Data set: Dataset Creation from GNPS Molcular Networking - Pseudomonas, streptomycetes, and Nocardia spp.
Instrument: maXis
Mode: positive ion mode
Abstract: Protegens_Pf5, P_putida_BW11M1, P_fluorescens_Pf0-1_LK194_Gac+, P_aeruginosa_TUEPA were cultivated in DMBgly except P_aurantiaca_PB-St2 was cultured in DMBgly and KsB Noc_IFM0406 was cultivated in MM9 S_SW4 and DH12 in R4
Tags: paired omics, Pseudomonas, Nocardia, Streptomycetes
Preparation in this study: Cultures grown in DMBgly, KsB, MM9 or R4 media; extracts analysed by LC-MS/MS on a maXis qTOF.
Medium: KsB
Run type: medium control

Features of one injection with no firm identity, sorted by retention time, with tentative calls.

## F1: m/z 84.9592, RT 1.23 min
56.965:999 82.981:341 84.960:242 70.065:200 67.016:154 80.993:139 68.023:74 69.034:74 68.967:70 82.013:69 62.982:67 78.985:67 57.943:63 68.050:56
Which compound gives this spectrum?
Likely inorganic or metal-containing ion.

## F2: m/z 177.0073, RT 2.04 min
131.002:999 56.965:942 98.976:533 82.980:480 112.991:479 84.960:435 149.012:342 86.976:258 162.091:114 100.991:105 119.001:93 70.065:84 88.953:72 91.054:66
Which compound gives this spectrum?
Probably not a sample metabolite as such: calcium adduct ion, CaC4H9O5+.

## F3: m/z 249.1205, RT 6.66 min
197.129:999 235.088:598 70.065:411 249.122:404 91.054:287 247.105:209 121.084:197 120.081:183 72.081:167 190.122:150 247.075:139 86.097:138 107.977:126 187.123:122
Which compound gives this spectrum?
Tentatively cyclo(L-Leu-L-4-Hyp), CC(C)CC1NC(=O)C2CC(O)CN2C1=O or a related isomer (C11H18N2O3, [M+Na]+). This ion alone may not settle the call.
Peak assignments: 70.065 C4H8N+ | 72.081 C4H10N+ | 86.097 C5H12N+ | 91.054 C7H7+ | 120.081 C8H10N+ | 197.129 C10H17N2O2+ loss of CHNaO | 249.122 C11H18N2NaO3+ (precursor)

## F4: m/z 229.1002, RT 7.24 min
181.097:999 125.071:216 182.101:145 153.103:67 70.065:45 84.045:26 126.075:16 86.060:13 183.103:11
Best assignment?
Tentatively cyclo(methionylpropyl), CSCCC1NC(=O)C2CCCN2C1=O or a related isomer (C10H16N2O2S, [M+H]+).
Peak assignments: 70.065 C4H8N+ | 125.071 C6H9N2O+ | 153.103 C8H13N2O+ loss of C2H4OS | 181.097 C9H13N2O2+ loss of CH4S
Ranked candidates for C10H16N2O2S [M+H]+: cyclo(methionylpropyl), CSCCC1NC(=O)C2CCCN2C1=O, p=0.60 | other, p=0.40

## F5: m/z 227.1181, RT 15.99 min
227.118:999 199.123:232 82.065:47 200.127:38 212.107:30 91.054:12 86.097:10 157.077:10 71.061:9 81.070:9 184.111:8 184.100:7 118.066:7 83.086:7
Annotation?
Best ion formula, uncertain: C14H15N2O+.
Peak assignments: 71.061 C3H7N2+ | 82.065 C5H8N+ | 91.054 C7H7+ | 157.077 C10H9N2+ loss of C4H6O | 199.123 C13H15N2+ loss of CO | 227.118 C14H15N2O+ (precursor)

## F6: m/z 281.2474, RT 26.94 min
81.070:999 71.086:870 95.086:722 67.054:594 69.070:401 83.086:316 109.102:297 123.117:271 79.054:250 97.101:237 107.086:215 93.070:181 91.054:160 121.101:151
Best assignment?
Tentatively the lipid FA 18:1;O (C18H34O3, [M+H-H2O]+).
Peak assignments: 67.054 C5H7+ | 69.070 C5H9+ | 71.086 C5H11+ | 79.054 C6H7+ | 81.070 C6H9+ | 83.086 C6H11+ | 91.054 C7H7+ | 93.070 C7H9+ | 95.086 C7H11+ | 97.101 C7H13+ | 107.086 C8H11+ | 109.102 C8H13+ | 121.101 C9H13+ | 123.117 C9H15+

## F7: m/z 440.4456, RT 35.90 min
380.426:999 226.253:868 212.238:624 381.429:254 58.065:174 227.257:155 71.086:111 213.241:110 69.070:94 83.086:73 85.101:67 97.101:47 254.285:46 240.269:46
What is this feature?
Ion C28H58NO2+, likely [M+H]+ of C28H57NO2; structure open.
Peak assignments: 58.065 C3H8N+ | 69.070 C5H9+ | 71.086 C5H11+ | 83.086 C6H11+ | 85.101 C6H13+ | 97.101 C7H13+ | 212.238 C14H30N+ | 226.253 C15H32N+ | 240.269 C16H34N+ | 254.285 C17H36N+ | 380.426 C26H54N+ loss of C2H4O2

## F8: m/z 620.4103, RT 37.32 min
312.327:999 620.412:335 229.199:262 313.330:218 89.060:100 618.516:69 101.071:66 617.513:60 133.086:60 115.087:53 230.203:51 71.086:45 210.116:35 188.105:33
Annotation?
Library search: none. Formula: undetermined. By mass alone: 133.086 C6H13O3+, 115.087 C5H11N2O+, 101.071 C4H9N2O+, 89.060 C4H9O2+.
